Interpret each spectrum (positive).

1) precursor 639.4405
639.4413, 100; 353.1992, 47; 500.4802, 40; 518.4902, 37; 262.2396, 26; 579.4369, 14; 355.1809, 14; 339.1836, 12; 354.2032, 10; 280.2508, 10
No confident formula. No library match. Observed at 574 s.

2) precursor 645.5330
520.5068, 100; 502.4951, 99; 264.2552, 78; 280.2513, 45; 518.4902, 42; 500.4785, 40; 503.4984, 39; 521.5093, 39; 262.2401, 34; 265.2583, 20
Ranked ion formulas (unconfirmed): C38H69N4O4+ (score 0.18, explains 62%). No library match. Observed at 580 s.

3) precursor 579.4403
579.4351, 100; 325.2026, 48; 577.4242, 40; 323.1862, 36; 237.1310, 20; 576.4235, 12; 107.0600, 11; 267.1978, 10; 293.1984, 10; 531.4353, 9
Neutral losses: CH4S to 531.4353. By mass alone: 107.0600 C6H7N2+. No confident formula. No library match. Observed at 583 s.

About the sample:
Species: Sarcophyton glaucum
Mass spectrometer: maXis
Preparation in this study: Dried coral extracted with dichloromethane-methanol (1:1); reverse-phase C18 LC, ESI positive mode on a Bruker maXis QTOF.
Setting: marine, 5-30 m depth
Material: soft coral, dried
Extract: dichloromethane-methanol (1:1)
Method: C18 reverse phase, ESI positive, maXis
Dataset: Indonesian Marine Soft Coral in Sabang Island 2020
